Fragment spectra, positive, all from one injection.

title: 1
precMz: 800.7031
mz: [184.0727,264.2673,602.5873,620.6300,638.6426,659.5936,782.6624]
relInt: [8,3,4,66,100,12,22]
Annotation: Tentatively the lipid HexCer 41:0;O2 (C47H93NO8, [M+H]+). tR 500 s.

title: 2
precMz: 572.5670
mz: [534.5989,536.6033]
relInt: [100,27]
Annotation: Reads as inorganic or metal-containing ion. tR 596 s.

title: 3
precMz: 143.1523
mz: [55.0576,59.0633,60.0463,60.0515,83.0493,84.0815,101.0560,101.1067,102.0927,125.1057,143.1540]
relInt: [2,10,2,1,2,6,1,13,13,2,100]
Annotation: Low-mass fragments fit 101.1067 C5H13N2+. tR 684 s.

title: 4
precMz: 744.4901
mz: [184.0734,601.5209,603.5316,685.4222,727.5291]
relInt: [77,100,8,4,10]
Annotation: Tentative formulas, best first: C41H72NNaO7P+ 0.19. tR 359 s.

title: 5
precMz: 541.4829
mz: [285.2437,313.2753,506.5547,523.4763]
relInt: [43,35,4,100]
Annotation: Composition C33H65O5+; not identified further. A better scan would help confirm this. tR 387 s.

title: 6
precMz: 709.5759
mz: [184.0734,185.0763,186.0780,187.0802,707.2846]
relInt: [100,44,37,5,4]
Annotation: Tentative composition C38H80N2O7P+. What was isolated is the M+2 isotope of that ion. tR 359 s.

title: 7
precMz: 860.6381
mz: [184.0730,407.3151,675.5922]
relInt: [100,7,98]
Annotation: Peaks explained: 675.5922 C43H79O5+, 184.0730 C5H15NO4P+. Probably PS 41:1, C47H90NO10P, as [M+H]+. tR 391 s.

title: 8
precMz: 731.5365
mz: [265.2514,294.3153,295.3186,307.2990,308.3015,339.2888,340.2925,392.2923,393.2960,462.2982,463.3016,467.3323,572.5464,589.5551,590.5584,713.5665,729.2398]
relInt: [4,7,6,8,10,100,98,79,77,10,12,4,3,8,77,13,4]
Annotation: Fragments: 392.2923 C20H43NO4P+, 339.2888 C21H39O3+. Tentatively the lipid PE 34:3 (C39H72NO8P, [M+NH4]+). tR 464 s.

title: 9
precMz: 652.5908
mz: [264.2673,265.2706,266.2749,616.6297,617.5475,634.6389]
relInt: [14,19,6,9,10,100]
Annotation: Tentative composition C40H78NO5+. A better scan would help confirm this. Some main peaks are unassigned, so the spectrum may be mixed. tR 499 s.

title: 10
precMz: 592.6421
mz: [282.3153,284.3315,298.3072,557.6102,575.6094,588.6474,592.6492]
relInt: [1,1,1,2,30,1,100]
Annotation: Tentative formulas, best first: C40H82NO+ 0.44. tR 642 s.

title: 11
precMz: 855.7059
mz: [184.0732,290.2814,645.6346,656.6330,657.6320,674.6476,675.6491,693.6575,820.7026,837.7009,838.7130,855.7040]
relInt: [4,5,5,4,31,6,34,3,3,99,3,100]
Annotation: Tentatively the lipid HexCer 44:2;O3 (C50H95NO9, [M+H]+). What was isolated is the M+1 isotope of that ion. tR 495 s.

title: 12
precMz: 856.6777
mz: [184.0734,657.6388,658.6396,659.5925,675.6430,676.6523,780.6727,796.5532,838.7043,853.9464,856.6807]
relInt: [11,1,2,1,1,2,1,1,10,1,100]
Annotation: Fragments: 657.6388 C41H85O5+, 184.0734 C5H15NO4P+. Tentative composition C49H95NO8P+. tR 492 s.

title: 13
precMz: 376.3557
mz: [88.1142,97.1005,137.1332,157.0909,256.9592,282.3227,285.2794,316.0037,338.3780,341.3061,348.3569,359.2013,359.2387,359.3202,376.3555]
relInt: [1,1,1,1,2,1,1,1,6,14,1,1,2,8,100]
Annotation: Low-mass fragments fit 137.1332 C10H17+, 97.1005 C7H13+. tR 336 s.

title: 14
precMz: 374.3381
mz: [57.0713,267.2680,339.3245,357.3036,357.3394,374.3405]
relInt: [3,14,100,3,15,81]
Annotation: Tentative formulas, best first: C20H44N3O3+ 0.09. tR 290 s.

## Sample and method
Organism or sample type: Mus musculus
Study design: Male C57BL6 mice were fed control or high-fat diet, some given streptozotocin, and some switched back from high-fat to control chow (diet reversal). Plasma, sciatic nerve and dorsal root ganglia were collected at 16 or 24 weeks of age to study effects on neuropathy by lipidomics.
Strain: C57BL/6
Treatment: high-fat diet plus streptozotocin
Time: 24 weeks of age
Material: dorsal root ganglia
Study: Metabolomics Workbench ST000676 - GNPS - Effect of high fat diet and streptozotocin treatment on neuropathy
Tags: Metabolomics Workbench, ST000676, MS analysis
